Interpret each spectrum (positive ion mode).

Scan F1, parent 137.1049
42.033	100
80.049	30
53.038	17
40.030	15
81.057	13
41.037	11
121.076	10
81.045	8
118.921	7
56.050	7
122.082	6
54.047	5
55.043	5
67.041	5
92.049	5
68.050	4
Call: By mass alone: 122.082 C4H12NO3+, 56.050 C3H6N+, 53.038 C4H5+, 42.033 C2H4N+. Formula: undetermined. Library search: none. RT = 1.3 min

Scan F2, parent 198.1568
85.076	100 [C4H9N2+]
198.160	93 [C10H20N3O+ (precursor)]
114.091	53 [C6H12NO+ loss of C4H8N2]
72.080	43 [C4H10N+]
95.061	21 [C5H7N2+]
72.044	20 [C3H6NO+]
Call: Likely formula C10H19N3O ([M+H]+, ion C10H20N3O+). Confidence 0.71. RT = 1.3 min

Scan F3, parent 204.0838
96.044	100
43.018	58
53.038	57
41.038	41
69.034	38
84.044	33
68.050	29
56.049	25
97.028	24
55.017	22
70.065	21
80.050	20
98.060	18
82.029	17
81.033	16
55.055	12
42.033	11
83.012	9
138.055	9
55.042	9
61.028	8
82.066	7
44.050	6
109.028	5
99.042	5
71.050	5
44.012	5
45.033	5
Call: By mass alone: 80.050 C5H6N+, 68.050 C4H6N+, 61.028 C2H5O2+, 53.038 C4H5+, 44.050 C2H6N+, 42.033 C2H4N+, 41.038 C3H5+. Candidate ion formulas, none certain: C6H15NNaO5+ 0.13. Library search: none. RT = 1.5 min

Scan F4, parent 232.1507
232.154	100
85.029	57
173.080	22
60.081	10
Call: By mass alone: 60.081 C3H10N+. Formula: undetermined. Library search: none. RT = 1.9 min

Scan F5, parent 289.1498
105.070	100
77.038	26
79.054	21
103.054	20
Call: By mass alone: 103.054 C8H7+, 79.054 C6H7+, 77.038 C6H5+. Candidate ion formulas, none certain: C11H21N4O5+ 0.24. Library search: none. RT = 1.9 min

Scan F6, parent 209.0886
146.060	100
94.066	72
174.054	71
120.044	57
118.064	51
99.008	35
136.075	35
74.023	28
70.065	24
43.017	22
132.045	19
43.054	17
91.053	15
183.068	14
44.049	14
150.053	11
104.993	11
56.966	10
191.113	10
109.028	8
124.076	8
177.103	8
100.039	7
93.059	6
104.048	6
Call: By mass alone: 100.039 C4H6NO2+, 99.008 C4H3O3+, 94.066 C6H8N+, 74.023 C2H4NO2+, 70.065 C4H8N+, 44.049 C2H6N+, 43.054 C3H7+, 43.017 C2H3O+. Formula: undetermined. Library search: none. RT = 2.0 min

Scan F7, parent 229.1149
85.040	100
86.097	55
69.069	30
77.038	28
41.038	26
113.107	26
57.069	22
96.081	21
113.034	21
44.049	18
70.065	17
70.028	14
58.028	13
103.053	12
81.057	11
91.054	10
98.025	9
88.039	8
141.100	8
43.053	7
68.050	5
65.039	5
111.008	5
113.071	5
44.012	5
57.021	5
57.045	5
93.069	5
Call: By mass alone: 113.107 C6H13N2+, 88.039 C3H6NO2+, 86.097 C5H12N+, 70.065 C4H8N+, 69.069 C5H9+, 58.028 C2H4NO+, 57.069 C4H9+, 44.049 C2H6N+, 43.053 C3H7+, 41.038 C3H5+. Formula: undetermined. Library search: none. RT = 2.1 min

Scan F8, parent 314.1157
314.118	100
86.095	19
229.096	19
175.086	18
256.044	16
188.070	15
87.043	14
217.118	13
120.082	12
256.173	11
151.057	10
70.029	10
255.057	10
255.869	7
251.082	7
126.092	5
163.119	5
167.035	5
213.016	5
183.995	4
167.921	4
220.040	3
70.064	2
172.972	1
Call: By mass alone: 120.082 C8H10N+, 86.095 C5H12N+, 70.029 C3H4NO+. Candidate ion formulas, none certain: C13H20N3O4S+ 0.12. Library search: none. RT = 2.1 min

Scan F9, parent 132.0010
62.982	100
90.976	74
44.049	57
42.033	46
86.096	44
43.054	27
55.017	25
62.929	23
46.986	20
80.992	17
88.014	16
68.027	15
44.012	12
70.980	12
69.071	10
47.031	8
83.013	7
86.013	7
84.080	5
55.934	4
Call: Likely inorganic or metal-containing ion. A better scan would help confirm this. Confidence 0.78. RT = 2.2 min

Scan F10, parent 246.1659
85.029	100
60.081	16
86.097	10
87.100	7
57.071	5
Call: By mass alone: 60.081 C3H10N+, 57.071 C4H9+. Formula: undetermined. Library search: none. RT = 2.3 min

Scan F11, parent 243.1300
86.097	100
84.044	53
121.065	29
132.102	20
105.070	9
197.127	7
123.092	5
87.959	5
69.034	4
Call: By mass alone: 132.102 C6H14NO2+, 86.097 C5H12N+. Formula: undetermined. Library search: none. RT = 2.6 min

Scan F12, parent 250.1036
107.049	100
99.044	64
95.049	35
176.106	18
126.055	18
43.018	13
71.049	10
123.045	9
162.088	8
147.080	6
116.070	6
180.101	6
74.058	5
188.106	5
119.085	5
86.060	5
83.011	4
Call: Candidate ion formulas, none certain: C11H15F3NO2+ 0.88. The first would be C11H14F3NO2 as [M+H]+. Under C11H15F3NO2+: fragments: 180.101 C10H14NO2+, 176.106 C11H14NO+, 147.080 C10H11O+, 126.055 C6H8NO2+, 123.045 C7H7O2+, 119.085 C9H11+, 116.070 C5H10NO2+, 107.049 C7H7O+, 99.044 C5H7O2+, 86.060 C4H8NO+, 83.011 C2H2F3+, 71.049 C4H7O+, 43.018 C2H3O+. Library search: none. RT = 2.7 min

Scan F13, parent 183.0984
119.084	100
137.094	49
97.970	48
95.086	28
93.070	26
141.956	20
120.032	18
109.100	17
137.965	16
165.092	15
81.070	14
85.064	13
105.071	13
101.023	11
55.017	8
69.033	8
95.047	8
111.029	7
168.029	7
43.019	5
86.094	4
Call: Precursor loses CH2O2 to 137.094, C2H2O3 to 109.100. Formula: undetermined. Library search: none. RT = 2.8 min

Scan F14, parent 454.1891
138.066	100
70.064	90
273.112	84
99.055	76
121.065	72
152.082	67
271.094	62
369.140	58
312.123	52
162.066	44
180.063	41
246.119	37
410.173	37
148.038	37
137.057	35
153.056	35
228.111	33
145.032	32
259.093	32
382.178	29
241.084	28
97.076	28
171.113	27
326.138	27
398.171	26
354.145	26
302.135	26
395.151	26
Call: By mass alone: 121.065 C8H9O+, 99.055 C4H7N2O+, 97.076 C5H9N2+, 70.064 C4H8N+. Formula: undetermined. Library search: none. RT = 2.9 min

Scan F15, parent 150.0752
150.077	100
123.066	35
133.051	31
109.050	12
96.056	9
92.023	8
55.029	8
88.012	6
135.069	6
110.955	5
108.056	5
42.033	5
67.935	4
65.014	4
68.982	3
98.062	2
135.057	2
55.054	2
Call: Precursor loses HCN to 123.066. By mass alone: 55.029 C2H3N2+, 42.033 C2H4N+. Formula: undetermined. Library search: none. RT = 3.0 min

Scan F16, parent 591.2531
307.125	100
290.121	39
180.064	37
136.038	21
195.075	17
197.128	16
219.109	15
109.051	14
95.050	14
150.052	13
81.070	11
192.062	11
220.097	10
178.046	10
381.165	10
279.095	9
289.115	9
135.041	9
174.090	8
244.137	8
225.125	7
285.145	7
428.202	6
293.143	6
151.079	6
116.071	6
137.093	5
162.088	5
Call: By mass alone: 116.071 C5H10NO2+, 81.070 C6H9+. Formula: undetermined. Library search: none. RT = 3.4 min

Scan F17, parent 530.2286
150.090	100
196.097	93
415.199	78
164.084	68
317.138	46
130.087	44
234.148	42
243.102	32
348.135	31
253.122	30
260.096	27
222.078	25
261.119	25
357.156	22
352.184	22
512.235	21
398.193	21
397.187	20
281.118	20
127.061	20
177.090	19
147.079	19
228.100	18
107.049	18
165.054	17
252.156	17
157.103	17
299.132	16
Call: By mass alone: 130.087 C6H12NO2+. Formula: undetermined. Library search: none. RT = 4.0 min

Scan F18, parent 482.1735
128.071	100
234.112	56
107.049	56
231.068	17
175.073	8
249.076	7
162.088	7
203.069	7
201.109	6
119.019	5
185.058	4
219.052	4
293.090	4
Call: Candidate ion formulas, none certain: C25H28N3O5S+ 0.12. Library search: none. RT = 4.1 min

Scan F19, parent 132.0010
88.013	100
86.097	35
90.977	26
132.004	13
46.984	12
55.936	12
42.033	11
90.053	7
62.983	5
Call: Likely inorganic or metal-containing ion. A better scan would help confirm this. Confidence 0.74. RT = 4.6 min

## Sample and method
Sample origin: Penicillium atrosanguineum
Instrument: 6545 Q-TOF LC/MS
Preparation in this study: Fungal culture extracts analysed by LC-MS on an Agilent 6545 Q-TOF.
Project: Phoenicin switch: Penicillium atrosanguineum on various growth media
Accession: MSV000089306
